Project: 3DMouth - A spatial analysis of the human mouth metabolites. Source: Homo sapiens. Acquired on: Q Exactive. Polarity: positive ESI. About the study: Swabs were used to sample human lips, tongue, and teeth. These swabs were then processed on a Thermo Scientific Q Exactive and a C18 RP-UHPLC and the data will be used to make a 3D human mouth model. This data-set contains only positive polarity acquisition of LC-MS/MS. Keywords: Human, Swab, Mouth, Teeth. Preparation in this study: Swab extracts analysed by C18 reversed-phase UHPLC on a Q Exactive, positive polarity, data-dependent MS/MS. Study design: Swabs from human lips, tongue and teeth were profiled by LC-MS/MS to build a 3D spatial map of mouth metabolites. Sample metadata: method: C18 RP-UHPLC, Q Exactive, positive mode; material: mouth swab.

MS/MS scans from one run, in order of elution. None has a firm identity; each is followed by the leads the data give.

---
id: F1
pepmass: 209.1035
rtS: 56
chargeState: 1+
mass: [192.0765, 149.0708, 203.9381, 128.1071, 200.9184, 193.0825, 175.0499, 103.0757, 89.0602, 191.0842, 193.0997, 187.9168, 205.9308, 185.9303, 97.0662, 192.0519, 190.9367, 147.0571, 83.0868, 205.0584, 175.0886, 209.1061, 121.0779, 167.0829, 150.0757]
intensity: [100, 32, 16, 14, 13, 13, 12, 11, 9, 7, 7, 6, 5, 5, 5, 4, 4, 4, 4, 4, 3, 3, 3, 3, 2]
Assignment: Ion formula probably C9H13N4O2+. A better scan would help confirm this.
Candidates for C9H12N4O2 [M+H]+, with the chance of each: [3-(carbamoylamino)-4-methylphenyl]urea, Cc1ccc(NC(N)=O)cc1NC(N)=O 33% | something else 67%
Peak assignments: 209.1061 precursor | 192.0765 C9H10N3O2+ loss of NH3 | 149.0708 C8H9N2O+ loss of CH4N2O | 103.0757 C5H11O2+ loss of C4H2N4

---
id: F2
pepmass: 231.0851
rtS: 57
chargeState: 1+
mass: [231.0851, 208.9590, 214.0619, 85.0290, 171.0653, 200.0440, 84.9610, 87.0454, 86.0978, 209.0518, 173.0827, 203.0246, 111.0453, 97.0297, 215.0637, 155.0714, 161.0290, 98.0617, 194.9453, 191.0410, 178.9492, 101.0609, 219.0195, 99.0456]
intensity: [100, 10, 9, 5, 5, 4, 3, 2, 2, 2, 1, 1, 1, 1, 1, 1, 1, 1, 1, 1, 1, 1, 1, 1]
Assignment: Ion formula probably C9H12N4NaO2+. A better scan would help confirm this.

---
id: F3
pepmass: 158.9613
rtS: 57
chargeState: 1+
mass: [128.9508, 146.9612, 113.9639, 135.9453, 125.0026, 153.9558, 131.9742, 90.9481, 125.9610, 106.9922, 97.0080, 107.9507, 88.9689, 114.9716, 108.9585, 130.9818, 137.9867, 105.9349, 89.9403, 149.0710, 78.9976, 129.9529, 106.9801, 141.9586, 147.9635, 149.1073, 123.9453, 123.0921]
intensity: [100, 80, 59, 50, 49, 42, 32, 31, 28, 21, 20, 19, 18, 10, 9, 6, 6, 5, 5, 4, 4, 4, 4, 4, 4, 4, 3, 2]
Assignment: Likely inorganic or metal-containing ion.

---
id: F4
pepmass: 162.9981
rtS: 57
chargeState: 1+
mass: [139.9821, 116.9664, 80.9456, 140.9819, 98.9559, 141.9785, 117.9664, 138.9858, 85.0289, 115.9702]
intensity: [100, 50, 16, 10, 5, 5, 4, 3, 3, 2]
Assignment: Likely inorganic or metal-containing ion.

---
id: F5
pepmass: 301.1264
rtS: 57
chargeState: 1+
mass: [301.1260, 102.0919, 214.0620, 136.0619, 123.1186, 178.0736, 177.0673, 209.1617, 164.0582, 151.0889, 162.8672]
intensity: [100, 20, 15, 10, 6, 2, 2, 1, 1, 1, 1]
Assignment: C13H18N4NaO3+; most likely C13H18N4O3 as [M+Na]+. No structure assigned. Another ion of the same compound would help confirm this.
Peak assignments: 301.1260 precursor | 214.0620 C11H8N3O2+ loss of C2H10NNaO | 178.0736 C9H10N2O2+• | 102.0919 C5H12NO+ loss of C8H6N3NaO2

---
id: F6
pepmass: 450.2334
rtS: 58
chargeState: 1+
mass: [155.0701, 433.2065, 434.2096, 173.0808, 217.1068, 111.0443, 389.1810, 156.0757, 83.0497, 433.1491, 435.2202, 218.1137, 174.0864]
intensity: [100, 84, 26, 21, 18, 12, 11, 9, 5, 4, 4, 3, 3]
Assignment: [M+NH4]+ of C20H32O10, probably 1,4,7,14,17,20-hexaoxacyclohexacosane-8,13,21,26-tetrone, O=C1CCCCC(=O)OCCOCCOC(=O)CCCCC(=O)OCCOCCO1. Likely class: Carboxylic acids and derivatives.
Candidates for C20H32O10 [M+NH4]+, with the chance of each: 1,4,7,14,17,20-hexaoxacyclohexacosane-8,13,21,26-tetrone, O=C1CCCCC(=O)OCCOCCOC(=O)CCCCC(=O)OCCOCCO1 74% | something else 26%
Peak assignments: 433.2065 C20H33O10+ loss of NH3 | 389.1810 C18H29O9+ loss of C2H7NO | 217.1068 C10H17O5+ | 173.0808 C8H13O4+ | 111.0443 C6H7O2+ | 83.0497 C5H7O+

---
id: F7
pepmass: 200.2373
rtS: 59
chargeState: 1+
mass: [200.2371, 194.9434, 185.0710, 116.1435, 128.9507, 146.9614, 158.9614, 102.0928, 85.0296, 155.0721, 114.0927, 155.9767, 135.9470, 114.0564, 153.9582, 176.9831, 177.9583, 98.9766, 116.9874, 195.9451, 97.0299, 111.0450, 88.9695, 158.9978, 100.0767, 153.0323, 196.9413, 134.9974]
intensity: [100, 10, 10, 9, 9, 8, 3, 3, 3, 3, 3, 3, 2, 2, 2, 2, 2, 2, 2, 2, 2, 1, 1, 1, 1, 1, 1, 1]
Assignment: Ion formula probably C13H30N+. A better scan would help confirm this.

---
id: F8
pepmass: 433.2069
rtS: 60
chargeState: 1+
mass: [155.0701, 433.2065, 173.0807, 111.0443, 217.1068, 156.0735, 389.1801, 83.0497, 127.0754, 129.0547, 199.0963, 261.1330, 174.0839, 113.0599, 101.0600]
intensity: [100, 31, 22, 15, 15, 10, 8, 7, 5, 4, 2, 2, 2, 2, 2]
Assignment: [M+H]+ of C20H32O10; best candidate, uncertain: 1,4,7,14,17,20-hexaoxacyclohexacosane-8,13,21,26-tetrone, O=C1CCCCC(=O)OCCOCCOC(=O)CCCCC(=O)OCCOCCO1. Likely class: Carboxylic acids and derivatives.
Candidates for C20H32O10 [M+H]+, with the chance of each: 1,4,7,14,17,20-hexaoxacyclohexacosane-8,13,21,26-tetrone, O=C1CCCCC(=O)OCCOCCOC(=O)CCCCC(=O)OCCOCCO1 67% | something else 33%
Peak assignments: 433.2065 precursor | 389.1801 C18H29O9+ loss of C2H4O | 217.1068 C10H17O5+ | 173.0807 C8H13O4+ | 129.0547 C6H9O3+ | 127.0754 C7H11O2+ | 111.0443 C6H7O2+ | 83.0497 C5H7O+
